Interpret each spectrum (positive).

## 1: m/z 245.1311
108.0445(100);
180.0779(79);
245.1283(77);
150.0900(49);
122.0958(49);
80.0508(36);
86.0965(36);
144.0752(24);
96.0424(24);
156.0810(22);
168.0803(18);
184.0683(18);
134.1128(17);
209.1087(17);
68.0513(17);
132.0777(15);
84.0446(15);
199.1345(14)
Fragments with one fitting formula: 86.0965 C5H12N+, 84.0446 C4H6NO+, 80.0508 C5H6N+. RT = 351 s

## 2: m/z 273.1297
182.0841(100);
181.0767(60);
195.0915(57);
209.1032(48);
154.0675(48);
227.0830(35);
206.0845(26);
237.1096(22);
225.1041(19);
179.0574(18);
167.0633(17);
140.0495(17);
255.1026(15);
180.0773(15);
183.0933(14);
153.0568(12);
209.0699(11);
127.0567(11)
Neutral losses: 2 H2O to 237.1096. RT = 361 s

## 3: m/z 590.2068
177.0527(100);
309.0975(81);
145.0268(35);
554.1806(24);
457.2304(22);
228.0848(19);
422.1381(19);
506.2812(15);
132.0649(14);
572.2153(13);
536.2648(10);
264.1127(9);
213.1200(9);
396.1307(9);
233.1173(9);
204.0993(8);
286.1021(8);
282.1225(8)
Best ion formula, uncertain: C25H36NO15+. RT = 356 s

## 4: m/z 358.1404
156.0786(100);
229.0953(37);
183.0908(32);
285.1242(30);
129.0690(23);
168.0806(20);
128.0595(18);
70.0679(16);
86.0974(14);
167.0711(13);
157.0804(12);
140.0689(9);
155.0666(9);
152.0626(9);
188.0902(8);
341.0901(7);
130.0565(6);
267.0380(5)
Best ion formula, uncertain: C18H20N3O5+. RT = 348 s.
Peaks: 86.0974 C5H12N+; 155.0666 C3H11N2O5+; 167.0711 C9H11O3+ (loss of C9H9N3O2); 168.0806 C12H10N+ (loss of C6H10N2O5); 183.0908 C9H13NO3+•; 229.0953 C10H15NO5+•; 285.1242 C16H17N2O3+ (loss of C2H3NO2)

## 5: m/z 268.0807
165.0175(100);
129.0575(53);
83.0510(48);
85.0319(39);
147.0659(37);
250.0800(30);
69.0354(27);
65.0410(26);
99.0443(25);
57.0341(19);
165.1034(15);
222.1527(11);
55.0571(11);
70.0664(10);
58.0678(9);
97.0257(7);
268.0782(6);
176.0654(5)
Fragments with one fitting formula: 70.0664 C4H8N+, 57.0341 C3H5O+. RT = 363 s

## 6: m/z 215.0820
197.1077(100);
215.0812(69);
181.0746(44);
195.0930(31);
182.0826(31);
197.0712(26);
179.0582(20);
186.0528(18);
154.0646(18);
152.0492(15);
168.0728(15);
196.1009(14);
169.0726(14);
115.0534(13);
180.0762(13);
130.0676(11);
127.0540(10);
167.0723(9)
Best ion formula, uncertain: C12H11N2O2+. RT = 355 s

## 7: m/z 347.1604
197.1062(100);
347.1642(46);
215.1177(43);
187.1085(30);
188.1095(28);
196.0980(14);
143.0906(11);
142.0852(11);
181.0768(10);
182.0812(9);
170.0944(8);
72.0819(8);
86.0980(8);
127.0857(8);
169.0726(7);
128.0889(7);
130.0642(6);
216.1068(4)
Best ion formula, uncertain: C18H23N2O5+. RT = 352 s.
Peaks: 72.0819 C4H10N+; 181.0768 C12H9N2+ (loss of C6H14O5); 182.0812 C9H12NO3+ (loss of C9H11NO2); 187.1085 C8H15N2O3+ (loss of C10H8O2); 196.0980 C10H14NO3+ (loss of C8H9NO2); 197.1062 C10H15NO3+•; 215.1177 C13H15N2O+ (loss of C5H8O4); 347.1642 C18H23N2O5+ precursor

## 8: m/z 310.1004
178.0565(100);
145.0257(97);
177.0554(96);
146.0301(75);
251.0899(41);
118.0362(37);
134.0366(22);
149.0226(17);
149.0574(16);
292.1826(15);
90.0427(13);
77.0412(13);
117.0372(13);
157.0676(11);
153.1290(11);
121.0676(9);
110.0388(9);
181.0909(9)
Composition C15H17O7+; not identified further. What was isolated is the M+1 isotope of that ion. RT = 353 s

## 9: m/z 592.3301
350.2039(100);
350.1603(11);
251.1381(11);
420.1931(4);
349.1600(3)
Best ion formula, uncertain: C27H47N5NaO8+. RT = 348 s

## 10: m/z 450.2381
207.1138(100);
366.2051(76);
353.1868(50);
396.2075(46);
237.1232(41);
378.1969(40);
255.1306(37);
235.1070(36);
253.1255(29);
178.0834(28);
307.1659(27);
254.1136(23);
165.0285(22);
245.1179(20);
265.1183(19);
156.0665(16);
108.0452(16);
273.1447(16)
Neutral losses: 3 H2O to 396.2075. Fragments with one fitting formula: 156.0665 C7H10NO3+, 108.0452 C6H6NO+. RT = 357 s

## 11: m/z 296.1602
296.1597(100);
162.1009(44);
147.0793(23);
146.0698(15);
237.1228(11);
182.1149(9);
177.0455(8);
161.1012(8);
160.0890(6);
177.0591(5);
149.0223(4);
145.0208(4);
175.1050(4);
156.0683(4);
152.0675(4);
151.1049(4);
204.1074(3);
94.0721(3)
Candidate ion formulas, none certain: C14H22N3O4+, score 0.26. RT = 356 s

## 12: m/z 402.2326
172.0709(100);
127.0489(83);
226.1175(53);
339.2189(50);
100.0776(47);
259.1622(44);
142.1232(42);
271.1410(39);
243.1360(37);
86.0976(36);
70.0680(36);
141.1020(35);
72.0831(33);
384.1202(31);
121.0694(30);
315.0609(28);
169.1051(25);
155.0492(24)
Fragments with one fitting formula: 86.0976 C5H12N+. RT = 360 s

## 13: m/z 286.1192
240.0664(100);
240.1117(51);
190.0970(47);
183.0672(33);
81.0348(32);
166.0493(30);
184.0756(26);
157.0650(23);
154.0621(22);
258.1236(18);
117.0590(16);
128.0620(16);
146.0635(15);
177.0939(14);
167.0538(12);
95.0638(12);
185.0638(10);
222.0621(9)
Best ion formula, uncertain: C15H16N3O3+. RT = 350 s.
Peaks: 81.0348 C5H5O+; 128.0620 C10H8+•; 154.0621 C6H8N3O2+ (loss of C9H8O); 157.0650 C11H9O+ (loss of C4H7N3O2); 166.0493 C8H8NO3+ (loss of C7H8N2); 183.0672 C12H9NO+•; 184.0756 C12H10NO+ (loss of C3H6N2O2); 190.0970 C10H12N3O+ (loss of C5H4O2); 240.0664 C14H10NO3+ (loss of CH6N2); 258.1236 C14H16N3O2+ (loss of CO)

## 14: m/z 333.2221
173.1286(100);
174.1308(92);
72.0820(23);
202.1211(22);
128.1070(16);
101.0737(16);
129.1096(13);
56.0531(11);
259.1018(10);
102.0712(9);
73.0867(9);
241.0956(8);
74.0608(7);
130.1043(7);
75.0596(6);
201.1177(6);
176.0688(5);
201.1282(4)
Fragments with one fitting formula: 74.0608 C3H8NO+, 72.0820 C4H10N+. RT = 347 s

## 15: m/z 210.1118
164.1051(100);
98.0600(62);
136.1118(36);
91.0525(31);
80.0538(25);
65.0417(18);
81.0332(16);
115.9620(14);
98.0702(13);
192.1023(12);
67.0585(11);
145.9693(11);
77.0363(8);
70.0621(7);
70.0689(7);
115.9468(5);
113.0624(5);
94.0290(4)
Best ion formula, uncertain: C11H16NO3+. This spectrum alone may not be enough to confirm it. RT = 356 s

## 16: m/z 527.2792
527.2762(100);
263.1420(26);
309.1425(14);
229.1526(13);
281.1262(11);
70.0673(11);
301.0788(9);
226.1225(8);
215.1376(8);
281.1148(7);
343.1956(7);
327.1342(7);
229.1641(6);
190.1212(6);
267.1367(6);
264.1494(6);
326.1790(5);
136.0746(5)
Unknown. RT = 359 s

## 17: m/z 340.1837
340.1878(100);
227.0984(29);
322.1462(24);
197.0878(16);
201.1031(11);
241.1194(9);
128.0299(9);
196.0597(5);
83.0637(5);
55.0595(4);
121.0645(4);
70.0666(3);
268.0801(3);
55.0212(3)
Composition C14H27N3NaO5+; not identified further. Another ion of the same compound would help confirm this. RT = 353 s

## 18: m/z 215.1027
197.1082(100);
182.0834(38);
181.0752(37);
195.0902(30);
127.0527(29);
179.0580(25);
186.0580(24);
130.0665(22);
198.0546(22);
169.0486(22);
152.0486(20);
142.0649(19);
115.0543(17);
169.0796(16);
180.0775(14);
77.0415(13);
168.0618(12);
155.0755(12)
Unassigned. RT = 353 s

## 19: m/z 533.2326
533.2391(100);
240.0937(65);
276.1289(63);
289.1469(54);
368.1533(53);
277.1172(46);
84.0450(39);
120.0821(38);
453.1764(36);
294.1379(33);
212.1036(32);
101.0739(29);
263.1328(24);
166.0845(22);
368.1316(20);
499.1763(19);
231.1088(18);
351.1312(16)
Fragments with one fitting formula: 120.0821 C8H10N+, 84.0450 C4H6NO+. RT = 360 s

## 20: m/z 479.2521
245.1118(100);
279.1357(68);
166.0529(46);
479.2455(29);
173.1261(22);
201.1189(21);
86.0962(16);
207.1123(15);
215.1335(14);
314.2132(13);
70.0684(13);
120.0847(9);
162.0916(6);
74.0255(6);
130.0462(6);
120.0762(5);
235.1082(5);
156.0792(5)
Fragments with one fitting formula: 86.0962 C5H12N+. RT = 352 s

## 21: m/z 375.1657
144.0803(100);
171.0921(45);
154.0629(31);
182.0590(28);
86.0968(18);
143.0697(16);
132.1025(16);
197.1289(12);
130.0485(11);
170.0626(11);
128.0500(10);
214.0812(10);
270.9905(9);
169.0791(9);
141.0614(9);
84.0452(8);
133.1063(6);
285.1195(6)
Candidate ion formulas, none certain: C18H23N4O5+, score 0.18. Fragments with one fitting formula: 171.0921 C11H11N2+, 128.0500 C9H6N+, 86.0968 C5H12N+, 84.0452 C4H6NO+. RT = 350 s

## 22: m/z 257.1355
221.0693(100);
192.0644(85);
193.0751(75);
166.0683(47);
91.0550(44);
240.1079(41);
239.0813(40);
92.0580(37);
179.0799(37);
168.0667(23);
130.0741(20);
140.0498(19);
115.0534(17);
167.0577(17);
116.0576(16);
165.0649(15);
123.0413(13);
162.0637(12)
Fragments with one fitting formula: 91.0550 C7H7+. RT = 355 s

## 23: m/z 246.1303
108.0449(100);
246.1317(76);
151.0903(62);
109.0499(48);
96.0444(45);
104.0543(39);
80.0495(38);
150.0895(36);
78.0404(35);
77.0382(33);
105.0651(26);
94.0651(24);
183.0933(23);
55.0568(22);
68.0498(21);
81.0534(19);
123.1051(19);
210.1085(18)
Best ion formula, uncertain: C14H17N2O2+. What was isolated is the M+1 isotope of that ion. RT = 353 s

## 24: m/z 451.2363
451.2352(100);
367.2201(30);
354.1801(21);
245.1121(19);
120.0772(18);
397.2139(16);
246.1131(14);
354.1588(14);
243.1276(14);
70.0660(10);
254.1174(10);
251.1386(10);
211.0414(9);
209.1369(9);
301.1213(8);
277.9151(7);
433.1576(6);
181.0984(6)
Fragments with one fitting formula: 70.0660 C4H8N+. RT = 353 s

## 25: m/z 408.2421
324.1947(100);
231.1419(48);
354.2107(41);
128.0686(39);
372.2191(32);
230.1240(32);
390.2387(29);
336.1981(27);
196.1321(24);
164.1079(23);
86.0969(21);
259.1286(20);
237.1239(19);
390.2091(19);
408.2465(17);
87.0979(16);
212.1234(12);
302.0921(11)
Neutral losses: 3 H2O to 354.2107. Fragments with one fitting formula: 86.0969 C5H12N+. RT = 361 s

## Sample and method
Source given for the study: vinegar
MS platform: Agilent 5977B,  TripleTOF5600
Material: commercial vinegar
Title: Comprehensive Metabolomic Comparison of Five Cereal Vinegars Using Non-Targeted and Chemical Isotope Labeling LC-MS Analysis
Keywords: GC-MS, LC-MS
